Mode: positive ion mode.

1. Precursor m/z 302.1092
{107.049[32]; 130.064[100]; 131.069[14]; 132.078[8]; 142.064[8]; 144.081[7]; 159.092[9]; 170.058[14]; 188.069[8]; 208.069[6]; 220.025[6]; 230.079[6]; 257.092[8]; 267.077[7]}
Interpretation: Low-mass fragments fit 159.092 C10H11N2+, 144.081 C10H10N+, 142.064 C10H8N+, 130.064 C9H8N+, 107.049 C7H7O+. Formula candidates: C10H16N5O6+ (80% of fragment height). Retention 3.3 min.

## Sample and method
Organism: Mus musculus
Mass spectrometer: impact
Method: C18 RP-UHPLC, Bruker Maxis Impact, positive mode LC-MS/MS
